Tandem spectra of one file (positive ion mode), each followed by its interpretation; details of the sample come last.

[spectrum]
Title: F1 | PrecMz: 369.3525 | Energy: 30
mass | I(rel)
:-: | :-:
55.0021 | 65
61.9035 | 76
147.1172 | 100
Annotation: Tentative composition C27H45+. A better scan would help confirm this. Much of the strong signal is not assigned to this ion. Retention time: 257 s.

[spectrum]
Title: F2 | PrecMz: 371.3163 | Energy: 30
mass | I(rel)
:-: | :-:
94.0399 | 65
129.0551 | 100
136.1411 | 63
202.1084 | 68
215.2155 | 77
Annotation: Tentative composition C22H43O4+. Much of the strong signal is not assigned to this ion. Retention time: 257 s.

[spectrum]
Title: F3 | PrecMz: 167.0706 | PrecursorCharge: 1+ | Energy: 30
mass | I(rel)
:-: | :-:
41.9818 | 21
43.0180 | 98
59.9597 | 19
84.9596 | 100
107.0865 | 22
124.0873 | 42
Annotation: Tentative composition C9H11O3+. Much of the strong signal is not assigned to this ion. Retention time: 258 s.

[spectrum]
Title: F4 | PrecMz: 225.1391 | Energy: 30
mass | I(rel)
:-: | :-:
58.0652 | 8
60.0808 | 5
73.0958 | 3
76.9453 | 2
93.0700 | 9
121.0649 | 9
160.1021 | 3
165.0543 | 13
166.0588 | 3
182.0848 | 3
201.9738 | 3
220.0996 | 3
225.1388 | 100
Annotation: Low-mass fragments fit 93.0700 C7H9+, 60.0808 C3H10N+, 58.0652 C3H8N+. No confident formula. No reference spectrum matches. Retention time: 261 s.

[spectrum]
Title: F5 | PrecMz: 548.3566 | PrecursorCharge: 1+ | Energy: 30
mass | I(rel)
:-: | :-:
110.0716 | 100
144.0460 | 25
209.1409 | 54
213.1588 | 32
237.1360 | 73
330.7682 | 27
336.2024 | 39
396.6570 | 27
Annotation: Tentative composition C27H46N7O5+. Retention time: 267 s.
Peak assignments: m/z 110.0716 C5H8N3+; m/z 209.1409 C10H17N4O+; m/z 336.2024 C16H26N5O3+

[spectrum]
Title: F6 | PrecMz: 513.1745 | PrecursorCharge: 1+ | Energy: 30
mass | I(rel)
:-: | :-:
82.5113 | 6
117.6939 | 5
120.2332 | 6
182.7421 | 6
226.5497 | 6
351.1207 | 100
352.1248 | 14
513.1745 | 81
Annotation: Ion C25H30NaO10+, likely [M+Na]+ of C25H30O10; structure open. This ion alone may not settle the call. Retention time: 271 s.
Peak assignments: m/z 351.1207 C19H20NaO5+ (C6H10O5 lost); m/z 513.1745 precursor

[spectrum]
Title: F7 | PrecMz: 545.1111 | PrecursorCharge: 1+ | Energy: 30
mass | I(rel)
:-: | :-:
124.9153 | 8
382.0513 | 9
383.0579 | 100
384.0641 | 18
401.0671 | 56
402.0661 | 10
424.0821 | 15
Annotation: Mass differences fit C6H10O5 to 383.0579. Ranked ion formulas (unconfirmed): C17H25N2O18+ (score 0.33, explains 92%). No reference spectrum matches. Retention time: 271 s.

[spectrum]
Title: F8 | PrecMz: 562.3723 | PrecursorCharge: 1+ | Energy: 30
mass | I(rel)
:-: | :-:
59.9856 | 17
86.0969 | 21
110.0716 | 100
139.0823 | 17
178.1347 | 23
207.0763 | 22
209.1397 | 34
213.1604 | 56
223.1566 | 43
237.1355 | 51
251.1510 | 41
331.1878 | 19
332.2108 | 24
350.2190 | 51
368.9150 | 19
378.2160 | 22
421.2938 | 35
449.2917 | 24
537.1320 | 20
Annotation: Ion C28H48N7O5+, likely [M+H]+ of C28H47N7O5; structure open. Likely class: Carboxylic acids and derivatives. Retention time: 273 s.
Peak assignments: m/z 86.0969 C5H12N+; m/z 110.0716 C5H8N3+; m/z 178.1347 C10H16N3+; m/z 207.0763 C10H11N2O3+; m/z 213.1604 C11H21N2O2+; m/z 223.1566 C11H19N4O+; m/z 237.1355 C11H17N4O2+; m/z 251.1510 C12H19N4O2+; m/z 331.1878 C16H23N6O2+; m/z 332.2108 C19H28N2O3+•; m/z 350.2190 C17H28N5O3+; m/z 378.2160 C20H30N2O5+•; m/z 421.2938 C21H37N6O3+ (C7H11NO2 lost); m/z 449.2917 C27H37N4O2+ (CH11N3O3 lost)

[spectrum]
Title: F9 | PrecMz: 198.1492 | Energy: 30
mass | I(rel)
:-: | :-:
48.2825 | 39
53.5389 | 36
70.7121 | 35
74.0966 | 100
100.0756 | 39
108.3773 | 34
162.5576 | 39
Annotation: Ion formula C11H20NO2+; adduct and structure open. A better scan would help confirm this. Much of the strong signal is not assigned to this ion. Retention time: 277 s.

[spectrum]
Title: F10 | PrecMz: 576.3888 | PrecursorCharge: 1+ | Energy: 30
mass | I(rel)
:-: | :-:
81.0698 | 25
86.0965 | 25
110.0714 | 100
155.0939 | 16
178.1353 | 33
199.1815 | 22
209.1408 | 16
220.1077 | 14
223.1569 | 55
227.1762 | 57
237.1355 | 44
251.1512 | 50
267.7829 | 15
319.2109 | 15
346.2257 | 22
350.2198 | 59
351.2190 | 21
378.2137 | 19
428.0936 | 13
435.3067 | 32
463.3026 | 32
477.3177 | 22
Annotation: Low-mass fragments fit 110.0714 C5H8N3+, 86.0965 C5H12N+, 81.0698 C6H9+. Often a marker: 110.0714 (histidine immonium), 86.0965 (leucine or isoleucine immonium); isomers are possible. No confident formula. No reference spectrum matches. Retention time: 282 s.

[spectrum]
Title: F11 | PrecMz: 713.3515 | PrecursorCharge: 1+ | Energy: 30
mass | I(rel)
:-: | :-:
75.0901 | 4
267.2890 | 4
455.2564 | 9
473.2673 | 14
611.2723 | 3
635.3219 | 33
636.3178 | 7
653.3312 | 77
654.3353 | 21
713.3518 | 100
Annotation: Ion C37H54NaO12+, likely [M+Na]+ of C37H54O12; structure open. Retention time: 282 s.
Peak assignments: m/z 455.2564 C29H36NaO3+; m/z 473.2673 C29H38NaO4+; m/z 653.3312 C35H50NaO10+ (C2H4O2 lost); m/z 713.3518 precursor

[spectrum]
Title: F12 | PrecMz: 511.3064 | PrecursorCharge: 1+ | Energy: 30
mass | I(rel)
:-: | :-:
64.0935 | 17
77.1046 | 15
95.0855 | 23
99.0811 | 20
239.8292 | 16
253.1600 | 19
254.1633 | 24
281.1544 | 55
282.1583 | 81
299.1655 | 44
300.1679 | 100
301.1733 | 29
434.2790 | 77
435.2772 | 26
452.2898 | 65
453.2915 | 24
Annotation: Tentative composition C31H43O6+. A better scan would help confirm this. Retention time: 283 s.

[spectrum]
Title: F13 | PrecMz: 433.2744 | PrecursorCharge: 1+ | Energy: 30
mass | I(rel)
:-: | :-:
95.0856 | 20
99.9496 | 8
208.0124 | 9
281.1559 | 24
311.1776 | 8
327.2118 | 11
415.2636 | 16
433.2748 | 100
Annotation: Tentative composition C29H37O3+. A better scan would help confirm this. Retention time: 283 s.

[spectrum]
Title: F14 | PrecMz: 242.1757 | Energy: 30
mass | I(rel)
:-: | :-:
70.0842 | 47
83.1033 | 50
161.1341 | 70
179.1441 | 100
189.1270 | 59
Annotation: Tentative composition C13H24NO3+. Much of the strong signal is not assigned to this ion. Retention time: 283 s.

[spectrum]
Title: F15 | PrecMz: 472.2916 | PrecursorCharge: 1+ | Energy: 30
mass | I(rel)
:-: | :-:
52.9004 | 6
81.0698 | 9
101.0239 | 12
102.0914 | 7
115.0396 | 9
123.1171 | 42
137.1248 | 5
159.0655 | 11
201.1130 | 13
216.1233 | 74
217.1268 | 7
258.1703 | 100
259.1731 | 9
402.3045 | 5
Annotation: Ranked ion formulas (unconfirmed): C24H42NO8+ (score 0.87, explains 78%). Assuming C24H42NO8+: peaks explained: 258.1703 C13H24NO4+, 216.1233 C10H18NO4+, 201.1130 C10H17O4+, 159.0655 C7H11O4+, 123.1171 C9H15+, 115.0396 C5H7O3+, 102.0914 C5H12NO+, 101.0239 C4H5O3+, 81.0698 C6H9+. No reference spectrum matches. Retention time: 285 s.

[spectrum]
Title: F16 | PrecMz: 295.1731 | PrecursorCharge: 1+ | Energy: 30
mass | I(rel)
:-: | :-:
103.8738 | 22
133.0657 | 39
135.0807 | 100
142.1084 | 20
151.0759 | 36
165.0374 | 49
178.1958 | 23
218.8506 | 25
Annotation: Tentative composition C17H27O2S+. A better scan would help confirm this. Retention time: 286 s.
Peak assignments: m/z 133.0657 C9H9O+ (C8H18OS lost); m/z 135.0807 C9H11O+ (C8H16OS lost); m/z 151.0759 C9H11O2+ (C8H16S lost); m/z 165.0374 C9H9OS+ (C8H18O lost)

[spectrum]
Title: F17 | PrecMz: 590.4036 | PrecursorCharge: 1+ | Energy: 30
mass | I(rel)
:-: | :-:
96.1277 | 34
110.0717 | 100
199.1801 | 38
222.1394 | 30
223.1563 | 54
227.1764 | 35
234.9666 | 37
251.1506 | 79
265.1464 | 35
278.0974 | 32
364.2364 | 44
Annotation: Ion C30H52N7O5+, likely [M+H]+ of C30H51N7O5; structure open. A better scan would help confirm this. Retention time: 287 s.
Peak assignments: m/z 110.0717 C5H8N3+; m/z 199.1801 C11H23N2O+; m/z 223.1563 C11H19N4O+; m/z 227.1764 C12H23N2O2+; m/z 251.1506 C12H19N4O2+; m/z 278.0974 C21H12N+

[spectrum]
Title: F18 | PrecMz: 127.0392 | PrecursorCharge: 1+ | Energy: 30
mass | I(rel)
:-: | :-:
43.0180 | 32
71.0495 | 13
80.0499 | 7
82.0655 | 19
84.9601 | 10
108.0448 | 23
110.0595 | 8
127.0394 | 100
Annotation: Ion formula C6H7O3+; adduct and structure open. Retention time: 288 s.

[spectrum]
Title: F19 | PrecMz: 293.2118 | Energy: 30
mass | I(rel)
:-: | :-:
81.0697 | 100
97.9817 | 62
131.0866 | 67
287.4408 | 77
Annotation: Ion formula C18H29O3+; adduct and structure open. Likely class: Fatty Acyls. A better scan would help confirm this. Retention time: 291 s.
Peak assignments: m/z 81.0697 C6H9+; m/z 131.0866 C10H11+ (C8H18O3 lost)

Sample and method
Species: Thermus thermophilus
Acquired on: Thermo Orbitrap Exploris 120
Sample: strain: isolate AR1; material: sterilized milk culture; method: positive ion mode; group: thermophile; treatment: thermophilic isolate inoculated, 55 C for 48 hours; chromatography: Reversed phase; ACQUITY UPLC HSS T3 (150 x 2.1mm,1.8um)
Dataset: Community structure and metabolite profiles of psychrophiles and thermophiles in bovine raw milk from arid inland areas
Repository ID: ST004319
